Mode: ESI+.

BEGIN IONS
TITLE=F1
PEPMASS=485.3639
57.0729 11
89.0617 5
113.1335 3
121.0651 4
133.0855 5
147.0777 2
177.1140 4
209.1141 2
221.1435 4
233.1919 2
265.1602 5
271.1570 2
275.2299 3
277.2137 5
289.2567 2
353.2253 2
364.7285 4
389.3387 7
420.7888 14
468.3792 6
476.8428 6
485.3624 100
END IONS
Low-mass fragments fit 113.1335 C8H17+. No formula scored well. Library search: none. Retention 181 s.

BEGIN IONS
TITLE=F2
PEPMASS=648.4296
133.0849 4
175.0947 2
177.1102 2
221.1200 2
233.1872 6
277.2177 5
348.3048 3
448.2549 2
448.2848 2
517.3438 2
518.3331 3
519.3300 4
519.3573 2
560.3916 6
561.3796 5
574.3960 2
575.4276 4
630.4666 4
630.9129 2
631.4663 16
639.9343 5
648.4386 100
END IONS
No formula scored well. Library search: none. Retention 147 s.

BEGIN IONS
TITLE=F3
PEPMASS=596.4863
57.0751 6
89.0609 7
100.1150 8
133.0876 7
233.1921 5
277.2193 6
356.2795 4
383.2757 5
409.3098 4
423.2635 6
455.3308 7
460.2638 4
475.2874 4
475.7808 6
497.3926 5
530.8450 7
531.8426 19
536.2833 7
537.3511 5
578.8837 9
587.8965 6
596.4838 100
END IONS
Best ion formula, uncertain: C35H66NO6+. The call may need more than this one scan. Retention 164 s.

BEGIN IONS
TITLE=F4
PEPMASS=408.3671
89.0611 10
107.0662 2
133.0876 13
149.0237 31
151.0974 12 C6H15O4+
167.0359 6
177.1108 9
195.1216 100 C8H19O5+
391.2799 8
391.3155 3
391.3412 75 C22H47O5+
408.3668 64 precursor
END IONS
Tentatively 2-[2-[2-(2-tetradecoxyethoxy)ethoxy]ethoxy]ethanol, CCCCCCCCCCCCCCOCCOCCOCCOCCO or a related isomer (C22H46O5, [M+NH4]+). Class: Organooxygen compounds. (p = 0.61). Retention 151 s.
Chance of each structure for C22H46O5 [M+NH4]+: 2-[2-[2-(2-tetradecoxyethoxy)ethoxy]ethoxy]ethanol, CCCCCCCCCCCCCCOCCOCCOCCOCCO (61%) | none of these (39%)

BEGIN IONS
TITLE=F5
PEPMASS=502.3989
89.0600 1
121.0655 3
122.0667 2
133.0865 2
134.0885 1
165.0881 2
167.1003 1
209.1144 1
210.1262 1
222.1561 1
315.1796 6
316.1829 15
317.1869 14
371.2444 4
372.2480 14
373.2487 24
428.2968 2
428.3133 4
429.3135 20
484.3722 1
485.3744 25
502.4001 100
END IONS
Mass differences fit NH3 to 485.3744. Ranked ion formulas (unconfirmed): C30H52N3O3+ (score 0.87, explains 62%). Under C30H52N3O3+: peaks explained: 485.3744 C30H49N2O3+, 429.3135 C26H41N2O3+, 428.3133 C27H42NO3+, 373.2487 C22H33N2O3+, 317.1869 C18H25N2O3+, 210.1262 C15H16N+, 121.0655 C8H9O+. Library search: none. Retention 141 s.

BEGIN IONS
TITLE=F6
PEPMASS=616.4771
89.0608 1
121.0637 2 C8H9O+
133.0856 3
147.0810 1
165.0908 2 C10H13O2+
177.1118 2
209.1147 1
221.1367 1
249.1867 1 C16H25O2+
263.1999 2 C17H27O2+
307.2259 1 C19H31O3+
315.1815 1
359.2091 1
361.3091 3
403.2300 8 C20H35O8+
459.2956 2 C24H43O8+
487.3261 7 C26H47O8+
501.3392 14 C27H49O8+
515.3566 4 C28H51O8+
543.3874 3 C30H55O8+
599.4492 22 C34H63O8+
616.4761 100 precursor
END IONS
Ion C34H66NO8+, likely [M+NH4]+ of C34H62O8; structure open. Class: Benzene and substituted derivatives. (p = 0.82). Retention 172 s.

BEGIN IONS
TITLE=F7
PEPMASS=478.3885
88.0750 8 C4H10NO+
88.1128 100 C5H14N+
END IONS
Best ion formula, uncertain: C29H52NO4+. (p = 0.85). Retention 166 s.

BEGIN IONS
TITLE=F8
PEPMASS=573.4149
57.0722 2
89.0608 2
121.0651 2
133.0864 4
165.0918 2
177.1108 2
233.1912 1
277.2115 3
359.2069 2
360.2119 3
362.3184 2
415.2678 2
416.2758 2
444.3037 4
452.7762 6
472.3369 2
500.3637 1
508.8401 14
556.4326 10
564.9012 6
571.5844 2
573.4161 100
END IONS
Low-mass fragments fit 89.0608 C4H9O2+. No formula scored well. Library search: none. Retention 172 s.

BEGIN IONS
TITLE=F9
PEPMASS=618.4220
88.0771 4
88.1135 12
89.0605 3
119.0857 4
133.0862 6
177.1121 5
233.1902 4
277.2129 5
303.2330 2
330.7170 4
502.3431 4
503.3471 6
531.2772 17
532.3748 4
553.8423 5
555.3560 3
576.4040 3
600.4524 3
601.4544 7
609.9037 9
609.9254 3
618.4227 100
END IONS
Low-mass fragments fit 119.0857 C9H11+, 89.0605 C4H9O2+. No formula scored well. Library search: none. Retention 177 s.

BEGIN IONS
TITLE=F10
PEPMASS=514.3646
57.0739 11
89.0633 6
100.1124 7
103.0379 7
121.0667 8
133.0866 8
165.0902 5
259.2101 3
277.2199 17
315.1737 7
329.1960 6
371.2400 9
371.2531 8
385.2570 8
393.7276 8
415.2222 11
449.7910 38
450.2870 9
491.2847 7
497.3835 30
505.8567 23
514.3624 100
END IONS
Low-mass fragments fit 133.0866 C6H13O3+, 103.0379 C4H7O3+, 100.1124 C6H14N+. No formula scored well. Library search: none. Retention 174 s.

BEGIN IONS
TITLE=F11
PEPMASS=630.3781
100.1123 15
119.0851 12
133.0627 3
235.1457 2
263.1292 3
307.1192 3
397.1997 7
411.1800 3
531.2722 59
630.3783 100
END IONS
Low-mass fragments fit 119.0851 C9H11+, 100.1123 C6H14N+. No formula scored well. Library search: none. Retention 167 s.

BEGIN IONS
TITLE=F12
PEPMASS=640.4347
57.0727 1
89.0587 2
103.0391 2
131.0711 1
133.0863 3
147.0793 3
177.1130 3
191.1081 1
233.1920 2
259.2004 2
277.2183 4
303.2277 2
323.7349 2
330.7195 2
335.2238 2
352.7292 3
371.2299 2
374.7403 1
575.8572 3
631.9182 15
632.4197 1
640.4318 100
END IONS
Low-mass fragments fit 103.0391 C4H7O3+, 89.0587 C4H9O2+. No formula scored well. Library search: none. Retention 170 s.

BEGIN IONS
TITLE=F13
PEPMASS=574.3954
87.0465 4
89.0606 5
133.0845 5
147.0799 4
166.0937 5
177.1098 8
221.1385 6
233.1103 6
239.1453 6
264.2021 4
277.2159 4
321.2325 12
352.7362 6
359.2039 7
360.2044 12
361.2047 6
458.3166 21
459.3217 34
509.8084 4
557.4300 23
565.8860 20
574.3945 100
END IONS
Low-mass fragments fit 89.0606 C4H9O2+. No formula scored well. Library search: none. Retention 182 s.

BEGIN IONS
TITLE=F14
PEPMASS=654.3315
337.0233 4
393.0849 4
469.1157 2
525.1800 14 C25H35O8P2+
581.2416 48 C29H43O8P2+
637.3032 100 C33H51O8P2+
654.3305 16 precursor
END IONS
Best ion formula, uncertain: C33H54NO8P2+. (p = 0.65). Retention 150 s.
Chance of each structure for C33H50O8P2 [M+NH4]+: CC(C)(C)c1ccc(OP2(=O)OCC3(CO2)COP(=O)(Oc2ccc(C(C)(C)C)cc2C(C)(C)C)OC3)c(C(C)(C)C)c1 (43%) | none of these (57%)

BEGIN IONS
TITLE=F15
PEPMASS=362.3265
57.0737 3
71.0875 2
95.0866 3
109.1012 2
253.2529 19 C17H33O+
271.2643 5 C17H35O2+
283.2633 5 C18H35O2+
327.2906 100 C20H39O3+
345.3012 58 C20H41O4+
362.3273 13 precursor
END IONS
Likely the lipid MG 17:0 (C20H40O4, [M+NH4]+). (p = 0.83). Retention 184 s.

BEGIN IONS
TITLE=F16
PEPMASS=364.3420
89.0600 31
107.0690 5 C4H11O3+
133.0861 15
151.0958 100 C6H15O4+
347.3137 54 C20H43O4+
364.3394 65 precursor
END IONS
[M+NH4]+ of C20H42O4; probably 2-[2-(2-tetradecoxyethoxy)ethoxy]ethanol, CCCCCCCCCCCCCCOCCOCCOCCO or a near isomer. Class: Organooxygen compounds. (p = 0.72). Retention 159 s.
Chance of each structure for C20H42O4 [M+NH4]+: 2-[2-(2-tetradecoxyethoxy)ethoxy]ethanol, CCCCCCCCCCCCCCOCCOCCOCCO (72%) | none of these (28%)

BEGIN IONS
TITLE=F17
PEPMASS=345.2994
57.0714 4
71.0882 2
81.0712 4
83.0858 4
85.1021 2
95.0903 3
97.0996 2
98.9850 7
109.0990 2
123.1164 3
165.1675 3
174.9985 3
253.2525 25 C17H33O+
271.2653 3
283.2667 6
327.2888 100 C20H39O3+
328.0158 7
328.0829 20
345.3013 40 precursor
END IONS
Tentatively the lipid MG 17:0 (C20H40O4, [M+H]+). A better scan would help confirm this. (p = 0.50). Retention 184 s.

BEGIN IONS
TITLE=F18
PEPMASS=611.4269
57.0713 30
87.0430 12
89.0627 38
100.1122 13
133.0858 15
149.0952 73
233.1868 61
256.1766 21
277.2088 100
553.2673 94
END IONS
Low-mass fragments fit 100.1122 C6H14N+, 87.0430 C4H7O2+. No formula scored well. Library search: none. Retention 182 s.

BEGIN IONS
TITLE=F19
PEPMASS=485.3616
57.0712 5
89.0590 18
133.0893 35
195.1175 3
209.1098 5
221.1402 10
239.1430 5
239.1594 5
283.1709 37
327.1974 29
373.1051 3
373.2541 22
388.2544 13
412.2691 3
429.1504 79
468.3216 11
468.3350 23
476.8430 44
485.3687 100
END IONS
Mass differences fit NH3 to 468.3350. Low-mass fragments fit 89.0590 C4H9O2+. No formula scored well. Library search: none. Retention 141 s.

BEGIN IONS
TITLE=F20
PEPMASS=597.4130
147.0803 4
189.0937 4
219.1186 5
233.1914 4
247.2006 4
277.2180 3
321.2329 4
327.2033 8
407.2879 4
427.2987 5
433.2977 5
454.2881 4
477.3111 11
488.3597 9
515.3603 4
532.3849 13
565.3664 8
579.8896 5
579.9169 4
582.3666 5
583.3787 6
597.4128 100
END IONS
No formula scored well. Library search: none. Retention 154 s.

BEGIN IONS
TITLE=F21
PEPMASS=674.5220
89.0604 1
133.0867 3
147.0791 1 C10H11O+
149.1052 1
175.1079 1
177.1077 1
219.1784 1
221.1391 1
221.1557 1
263.1980 2
265.1614 1
375.3285 3
439.3228 1
447.2688 1
501.3388 1 C27H49O8+
503.3190 2 C26H47O9+
503.3308 1
545.3676 11 C29H53O9+
559.3923 2
601.4285 1
657.4930 19 C37H69O9+
674.5166 100 precursor
END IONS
Ion C37H72NO9+, likely [M+NH4]+ of C37H68O9; structure open. A better scan would help confirm this. (p = 0.74). Retention 182 s.

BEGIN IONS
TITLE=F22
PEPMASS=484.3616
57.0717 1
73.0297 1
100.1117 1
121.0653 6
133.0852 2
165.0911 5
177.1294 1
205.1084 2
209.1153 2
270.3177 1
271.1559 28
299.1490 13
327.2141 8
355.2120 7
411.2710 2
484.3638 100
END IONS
Ranked ion formulas (unconfirmed): C27H50NO6+ (score 0.73, explains 81%). Under C27H50NO6+: fragment formulas: 411.2710 C23H39O6+, 355.2120 C19H31O6+, 327.2141 C18H31O5+, 299.1490 C15H23O6+, 271.1559 C14H23O5+, 205.1084 C9H17O5+, 165.0911 C10H13O2+, 121.0653 C8H9O+. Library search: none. Retention 163 s.

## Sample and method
Organism or sample type: Rattus norvegicus
Sample metadata: material: isolated skeletal muscle mitochondria (gastrocnemius); treatment: rest (no exercise); strain: low capacity runner (LCR); method: positive mode
Dataset: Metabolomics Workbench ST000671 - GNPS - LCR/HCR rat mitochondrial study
